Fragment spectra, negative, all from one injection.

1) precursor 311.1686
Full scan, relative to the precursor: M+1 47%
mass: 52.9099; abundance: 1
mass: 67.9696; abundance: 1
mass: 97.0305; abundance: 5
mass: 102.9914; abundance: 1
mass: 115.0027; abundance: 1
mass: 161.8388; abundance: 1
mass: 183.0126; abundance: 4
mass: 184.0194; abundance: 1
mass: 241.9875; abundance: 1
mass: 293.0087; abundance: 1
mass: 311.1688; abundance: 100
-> Reads as metal adduct ion. Elutes at 12.3 min. Collision energy 30.

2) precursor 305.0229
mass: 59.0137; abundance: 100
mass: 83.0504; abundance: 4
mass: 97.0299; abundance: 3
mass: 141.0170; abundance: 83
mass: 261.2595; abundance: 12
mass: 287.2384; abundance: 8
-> Probably not a sample metabolite as such: salt cluster ion, C8H12O8Na3-. The spectrum may be mixed. Elutes at 11.8 min. Collision energy 30.

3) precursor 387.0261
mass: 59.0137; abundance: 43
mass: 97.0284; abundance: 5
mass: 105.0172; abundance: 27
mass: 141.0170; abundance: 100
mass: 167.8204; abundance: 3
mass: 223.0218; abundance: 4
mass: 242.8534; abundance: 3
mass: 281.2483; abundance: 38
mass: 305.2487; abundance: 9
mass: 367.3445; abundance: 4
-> Probably not a sample metabolite as such: salt cluster ion, C10H15O10Na4-. The spectrum may be mixed. Elutes at 12.0 min. Collision energy 30.

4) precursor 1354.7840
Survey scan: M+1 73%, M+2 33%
mass: 100.0405; abundance: 3; label: C4H6NO2-
mass: 101.0243; abundance: 6; label: C4H5O3-
mass: 112.0407; abundance: 2; label: C5H6NO2-
mass: 113.0244; abundance: 4; label: C5H5O3-
mass: 126.0559; abundance: 4; label: C6H8NO2-
mass: 138.0561; abundance: 2; label: C7H8NO2-
mass: 142.0509; abundance: 3; label: C6H8NO3-
mass: 143.0353; abundance: 3; label: C6H7O4-
mass: 262.0941; abundance: 3; label: C10H16NO7-
mass: 290.0881; abundance: 36; label: C11H16NO8-
mass: 536.5043; abundance: 4
mass: 860.6133; abundance: 3; label: C46H86NO13-
mass: 1063.6925; abundance: 10
mass: 1354.7837; abundance: 100; label: C65H116N3O26- precursor
-> Tentatively GM2 d20:1/14:0, CCCCCCCCCCCCCCCC=CC(O)C(COC1OC(CO)C(OC2OC(CO)C(OC3OC(CO)C(O)C(O)C3NC(C)=O)C(OC3(C(=O)O)CC(O)C(NC(C)=O)C(C(O)C(O)CO)O3)C2O)C(O)C1O)NC(=O)CCCCCCCCCCCCC or a related isomer (C65H117N3O26, [M-H]-). Elutes at 11.9 min. Collision energy 30.
Structure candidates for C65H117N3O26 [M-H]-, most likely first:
0.30 GM2 d18:1/16:0, CCCCCCCCCCCCCC=CC(O)C(COC1OC(CO)C(OC2OC(CO)C(OC3OC(CO)C(O)C(O)C3NC(C)=O)C(OC3(C(=O)O)CC(O)C(NC(C)=O)C(C(O)C(O)CO)O3)C2O)C(O)C1O)NC(=O)CCCCCCCCCCCCCCC
0.08 GM2 d20:1/14:0, CCCCCCCCCCCCCCCC=CC(O)C(COC1OC(CO)C(OC2OC(CO)C(OC3OC(CO)C(O)C(O)C3NC(C)=O)C(OC3(C(=O)O)CC(O)C(NC(C)=O)C(C(O)C(O)CO)O3)C2O)C(O)C1O)NC(=O)CCCCCCCCCCCCC
0.03 CCCCCCCCCCCCCC=CC(O)C(COC1OC(CO)C(OC2OC(CO)C(OC3OC(COC4(C(=O)O)CC(O)C(NC(C)=O)C(C(O)C(O)CO)O4)C(O)C(O)C3NC(C)=O)C(O)C2O)C(O)C1O)NC(=O)CCCCCCCCCCCCCCC
0.59 other

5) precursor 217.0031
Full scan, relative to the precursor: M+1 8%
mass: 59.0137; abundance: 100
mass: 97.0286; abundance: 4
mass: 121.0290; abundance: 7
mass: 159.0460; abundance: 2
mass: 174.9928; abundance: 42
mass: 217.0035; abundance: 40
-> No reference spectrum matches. Tentative formulas, best first: C4H11O6P2-, score 0.16. Mass differences fit C2H2O to 174.9928. Low-mass fragments fit 59.0137 C2H3O2-. Elutes at 11.8 min. Collision energy 30.

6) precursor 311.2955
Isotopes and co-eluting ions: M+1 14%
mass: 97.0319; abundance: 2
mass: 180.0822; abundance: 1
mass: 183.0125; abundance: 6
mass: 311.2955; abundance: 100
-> Best ion formula, uncertain: C20H39O2-. Elutes at 12.1 min. Collision energy 30.

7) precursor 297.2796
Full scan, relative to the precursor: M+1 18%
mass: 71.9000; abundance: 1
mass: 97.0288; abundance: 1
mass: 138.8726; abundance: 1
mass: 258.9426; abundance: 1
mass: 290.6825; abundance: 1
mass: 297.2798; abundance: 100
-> Best ion formula, uncertain: C19H37O2-. Elutes at 11.6 min. Collision energy 30.

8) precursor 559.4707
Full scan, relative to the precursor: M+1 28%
mass: 97.0272; abundance: 5; label: C3H6NaO2-
mass: 97.0336; abundance: 3
mass: 228.7570; abundance: 2
mass: 255.2060; abundance: 3
mass: 255.2330; abundance: 88; label: C16H31O2-
mass: 281.2487; abundance: 100; label: C18H33O2-
mass: 395.6833; abundance: 2
mass: 468.9096; abundance: 2
mass: 559.4713; abundance: 36; label: C34H64NaO4- precursor
-> Tentatively 13-PAHSA, CCCCCCCCCCCCCCCC(=O)OC(CCCCC)CCCCCCCCCCCC(=O)O or a related isomer (C34H66O4, [M+Na-2H]-). Another ion of the same compound would help confirm this. Elutes at 11.6 min. Collision energy 30.

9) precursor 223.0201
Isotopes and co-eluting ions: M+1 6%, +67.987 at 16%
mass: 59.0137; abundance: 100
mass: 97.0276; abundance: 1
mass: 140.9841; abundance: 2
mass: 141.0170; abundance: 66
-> Probably not a sample metabolite as such: salt cluster ion, C6H9O6Na2-. Elutes at 12.0 min. Collision energy 30.

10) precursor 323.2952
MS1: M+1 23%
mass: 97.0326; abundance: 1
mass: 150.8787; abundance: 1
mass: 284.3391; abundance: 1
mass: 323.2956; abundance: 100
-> Best ion formula, uncertain: C21H39O2-. Elutes at 12.2 min. Collision energy 30.

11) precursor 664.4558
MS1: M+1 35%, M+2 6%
mass: 59.0137; abundance: 7; label: C2H3O2-
mass: 67.0455; abundance: 4
mass: 97.0303; abundance: 10; label: C5H5O2-
mass: 224.0688; abundance: 7; label: C7H15NO5P-
mass: 365.3421; abundance: 100; label: C24H45O2-
mass: 393.8373; abundance: 6
mass: 590.4214; abundance: 33; label: C31H61NO7P- (C3H6O2 lost)
-> Tentatively the lipid LPC 24:1 (C32H64NO7P, [M+CH3COO]-). Elutes at 12.0 min. Collision energy 30.

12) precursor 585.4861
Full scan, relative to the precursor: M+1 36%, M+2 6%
mass: 97.0276; abundance: 2
mass: 281.2487; abundance: 100; label: C18H33O2-
mass: 585.4869; abundance: 16; label: C36H66NaO4- precursor
-> [M+Na-2H]- of C36H68O4; probably FAHFA 36:1, CCCCCCCCC=CCCCCCCCC(=O)OC(CCCCCCCCC)CCCCCCCC(=O)O or a near isomer. Another ion of the same compound would help confirm this. Elutes at 11.6 min. Collision energy 30.

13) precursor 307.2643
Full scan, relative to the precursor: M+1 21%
mass: 59.0137; abundance: 2; label: C2H3O2-
mass: 71.7294; abundance: 2
mass: 307.2644; abundance: 100; label: C20H35O2- precursor
-> Ion C20H35O2-, likely [M-H]- of C20H36O2; structure open. This scan alone may not settle the call. Elutes at 12.0 min. Collision energy 30.

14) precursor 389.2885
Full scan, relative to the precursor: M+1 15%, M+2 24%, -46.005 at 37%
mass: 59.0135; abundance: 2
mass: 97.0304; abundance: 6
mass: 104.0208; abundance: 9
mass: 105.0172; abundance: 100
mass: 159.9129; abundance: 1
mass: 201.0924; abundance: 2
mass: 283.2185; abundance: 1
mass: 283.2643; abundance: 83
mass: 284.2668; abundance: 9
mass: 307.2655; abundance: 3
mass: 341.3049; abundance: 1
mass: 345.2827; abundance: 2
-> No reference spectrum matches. Formula: undetermined. Low-mass fragments fit 97.0304 C5H5O2-. Elutes at 12.3 min. Collision energy 30.

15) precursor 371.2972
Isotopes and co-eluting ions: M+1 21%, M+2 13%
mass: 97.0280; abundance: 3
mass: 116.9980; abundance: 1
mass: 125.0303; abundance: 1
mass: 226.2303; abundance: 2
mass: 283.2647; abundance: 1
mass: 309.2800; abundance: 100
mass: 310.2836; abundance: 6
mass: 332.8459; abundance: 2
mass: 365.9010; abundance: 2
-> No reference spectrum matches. Tentative formulas, best first: C25H39O2-, score 0.55. Top candidate: [M-H]- of C25H40O2. Elutes at 12.4 min. Collision energy 30.

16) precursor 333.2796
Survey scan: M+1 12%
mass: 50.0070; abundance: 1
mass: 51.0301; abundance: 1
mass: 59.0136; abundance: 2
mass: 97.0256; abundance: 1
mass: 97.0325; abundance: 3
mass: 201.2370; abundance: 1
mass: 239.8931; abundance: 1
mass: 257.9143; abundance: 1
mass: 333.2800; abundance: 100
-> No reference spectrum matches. Formula: undetermined. Mass differences fit C5H8O4 to 201.2370. Low-mass fragments fit 59.0136 C2H3O2-. Elutes at 12.3 min. Collision energy 30.

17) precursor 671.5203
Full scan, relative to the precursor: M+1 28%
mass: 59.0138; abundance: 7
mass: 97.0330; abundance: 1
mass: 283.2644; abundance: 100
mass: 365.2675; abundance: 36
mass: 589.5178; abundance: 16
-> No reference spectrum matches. Tentative formulas, best first: C37H71N2O8-, score 0.12; C42H72O4P-, score 0.11. Low-mass fragments fit 59.0138 C2H3O2-. Elutes at 12.2 min. Collision energy 30.

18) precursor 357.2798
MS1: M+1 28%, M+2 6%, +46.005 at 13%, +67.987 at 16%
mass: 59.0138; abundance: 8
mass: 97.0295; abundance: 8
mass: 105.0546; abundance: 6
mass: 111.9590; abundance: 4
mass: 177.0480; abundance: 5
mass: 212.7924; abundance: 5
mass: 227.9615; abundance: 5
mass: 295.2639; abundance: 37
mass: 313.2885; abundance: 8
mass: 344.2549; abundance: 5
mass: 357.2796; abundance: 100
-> Best ion formula, uncertain: C24H37O2-. Elutes at 12.0 min. Collision energy 30.

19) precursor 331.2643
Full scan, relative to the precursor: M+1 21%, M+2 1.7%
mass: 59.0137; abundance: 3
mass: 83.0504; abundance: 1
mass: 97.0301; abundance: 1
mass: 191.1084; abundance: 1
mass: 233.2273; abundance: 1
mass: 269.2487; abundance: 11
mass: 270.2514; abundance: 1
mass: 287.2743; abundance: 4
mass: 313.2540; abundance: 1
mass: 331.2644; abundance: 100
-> The ion is C22H35O2-. Elutes at 11.8 min. Collision energy 30.

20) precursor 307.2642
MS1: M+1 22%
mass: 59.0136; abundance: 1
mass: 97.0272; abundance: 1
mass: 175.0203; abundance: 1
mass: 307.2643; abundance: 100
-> The ion is C20H35O2-. This scan alone may not settle the call. Elutes at 11.8 min. Collision energy 30.

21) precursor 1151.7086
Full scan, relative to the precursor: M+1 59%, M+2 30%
mass: 83.0139; abundance: 6; label: C4H3O2-
mass: 85.0296; abundance: 3
mass: 87.0087; abundance: 51; label: C3H3O3-
mass: 89.0247; abundance: 4
mass: 97.0297; abundance: 6; label: C5H5O2-
mass: 100.0407; abundance: 3
mass: 101.0245; abundance: 5; label: C4H5O3-
mass: 113.0245; abundance: 6; label: C5H5O3-
mass: 126.0561; abundance: 8; label: C6H8NO2-
mass: 142.0511; abundance: 8; label: C6H8NO3-
mass: 168.0662; abundance: 4
mass: 290.0883; abundance: 100; label: C11H16NO8-
mass: 536.5053; abundance: 3
mass: 1151.7091; abundance: 54; label: C57H103N2O21- precursor
-> Ion C57H103N2O21-, likely [M-H]- of C57H104N2O21; structure open. Likely class: Sphingolipids. Elutes at 12.0 min. Collision energy 30.
Structure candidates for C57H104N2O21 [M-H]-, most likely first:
0.30 GM3 d18:1/16:0, CCCCCCCCCCCCCC=CC(O)C(COC1OC(CO)C(OC2OC(CO)C(O)C(OC3(C(=O)O)CC(O)C(NC(C)=O)C(C(O)C(O)CO)O3)C2O)C(O)C1O)NC(=O)CCCCCCCCCCCCCCC
0.10 GM3 d20:1/14:0, CCCCCCCCCCCCCCCC=CC(O)C(COC1OC(CO)C(OC2OC(CO)C(O)C(OC3(C(=O)O)CC(O)C(NC(C)=O)C(C(O)C(O)CO)O3)C2O)C(O)C1O)NC(=O)CCCCCCCCCCCCC
0.03 CCCCCCCCCCCCCCC=CC(O)C(COC1OC(CO)C(OC2OC(CO)C(O)C(OC3(C(=O)O)CC(O)C(NC(C)=O)C(C(O)C(O)CO)O3)C2O)C(O)C1O)NC(=O)CCCCCCCCCCCCCC
0.03 CCCCCCCCCC=CC(O)C(COC1OC(CO)C(OC2OC(CO)C(O)C(OC3(C(=O)O)CC(O)C(NC(C)=O)C(C(O)C(O)CO)O3)C2O)C(O)C1O)NC(=O)CCCCCCCCCCCCCCCCCCC
0.54 other

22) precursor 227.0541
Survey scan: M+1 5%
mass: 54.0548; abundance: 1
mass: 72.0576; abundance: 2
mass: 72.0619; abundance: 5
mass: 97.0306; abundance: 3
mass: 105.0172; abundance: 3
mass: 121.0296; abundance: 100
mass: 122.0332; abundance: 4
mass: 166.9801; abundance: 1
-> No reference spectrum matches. Tentative formulas, best first: C8H10F3O4-, score 0.14. Elutes at 12.1 min. Collision energy 30.

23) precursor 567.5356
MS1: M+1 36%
mass: 72.0123; abundance: 6
mass: 72.0165; abundance: 3
mass: 97.0307; abundance: 3
mass: 260.8066; abundance: 1
mass: 274.8502; abundance: 1
mass: 283.2185; abundance: 2
mass: 283.2644; abundance: 100; label: C18H35O2-
mass: 491.3363; abundance: 2
-> Best ion formula, uncertain: C36H71O4-. Elutes at 12.4 min. Collision energy 30.

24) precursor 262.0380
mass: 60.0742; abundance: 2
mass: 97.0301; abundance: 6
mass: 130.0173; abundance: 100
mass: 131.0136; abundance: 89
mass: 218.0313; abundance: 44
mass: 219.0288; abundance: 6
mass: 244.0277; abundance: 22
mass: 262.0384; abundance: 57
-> Reads as metal adduct ion. Elutes at 12.3 min. Collision energy 30.

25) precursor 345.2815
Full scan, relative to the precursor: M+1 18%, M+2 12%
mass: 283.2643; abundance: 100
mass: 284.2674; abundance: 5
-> Best ion formula, uncertain: C20H39O4-. The selected precursor is its M+2 isotope peak. Elutes at 12.3 min. Collision energy 30.

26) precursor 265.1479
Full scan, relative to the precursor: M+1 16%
mass: 72.0165; abundance: 4
mass: 81.0597; abundance: 1
mass: 96.9602; abundance: 33; label: HO4S- (C12H24 lost)
mass: 97.0281; abundance: 1
mass: 104.8927; abundance: 1
mass: 121.0294; abundance: 1
mass: 131.0134; abundance: 1
mass: 133.0094; abundance: 3
mass: 239.7603; abundance: 1
mass: 265.1479; abundance: 100; label: C12H25O4S- precursor
-> [M-H]- of C12H26O4S; probably Dodecyl sulfate, CCCCCCCCCCCCOS(=O)(=O)O or a near isomer. Likely class: Organic sulfuric acids and derivatives. Elutes at 12.2 min. Collision energy 30.
Structure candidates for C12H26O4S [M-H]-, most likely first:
0.73 Dodecyl sulfate, CCCCCCCCCCCCOS(=O)(=O)O
0.27 other

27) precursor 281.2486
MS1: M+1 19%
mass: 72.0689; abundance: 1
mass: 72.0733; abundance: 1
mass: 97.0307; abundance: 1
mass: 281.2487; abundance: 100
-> Best ion formula, uncertain: C18H33O2-. Possibly formed in the source. Elutes at 11.8 min. Collision energy 30.

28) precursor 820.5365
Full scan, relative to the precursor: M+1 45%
mass: 59.0138; abundance: 17; label: C2H3O2-
mass: 81.0346; abundance: 8; label: C5H5O-
mass: 83.0503; abundance: 100; label: C5H7O-
mass: 97.0263; abundance: 5
mass: 97.0318; abundance: 6
mass: 127.0403; abundance: 6; label: C6H7O3-
mass: 168.0437; abundance: 6; label: C4H11NO4P-
mass: 257.1761; abundance: 49; label: C14H25O4-
mass: 281.2487; abundance: 55; label: C18H33O2-
mass: 322.8048; abundance: 5
mass: 506.3234; abundance: 5; label: C25H49NO7P-
mass: 509.5627; abundance: 5
mass: 746.4932; abundance: 27; label: C39H73NO10P- (C3H6O2 lost)
mass: 756.1713; abundance: 6
-> Tentatively the lipid PC 32:2;O2 (C40H76NO10P, [M+CH3COO]-). Elutes at 11.9 min. Collision energy 30.

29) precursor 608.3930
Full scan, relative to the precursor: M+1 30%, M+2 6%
mass: 78.9591; abundance: 21; label: O3P-
mass: 97.0317; abundance: 8
mass: 150.9812; abundance: 2
mass: 152.9959; abundance: 100; label: C3H6O5P-
mass: 171.0063; abundance: 3
mass: 521.3615; abundance: 18; label: C27H54O7P- (C3H5NO2 lost)
mass: 608.3948; abundance: 4; label: C30H59NO9P- precursor
-> Likely the lipid PS O-24:0 (C30H60NO9P, [M-H]-). Elutes at 11.7 min. Collision energy 30.

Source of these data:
Species: Mus musculus
Instrument: Thermo Q Exactive Plus Orbitrap
Preparation in this study: Cell pellets extracted with methyl-tert-butyl ether in HCl/methanol with SPLASH lipid standards; organic phase dried. Reversed-phase C18 LC (Vanquish Horizon), Q Exactive Plus, positive and negative modes, ddMS2.
This injection: strain: N2A Piezo1 knockout cell line; material: Neuro2A cells; time: 48 hours after transfection; method: negative ionization, reversed phase lipidomics; chromatography: Reversed phase; Agilent InfinityLab Poroshell 120 EC-C18 (100 x 3mm,2.7um)
Study: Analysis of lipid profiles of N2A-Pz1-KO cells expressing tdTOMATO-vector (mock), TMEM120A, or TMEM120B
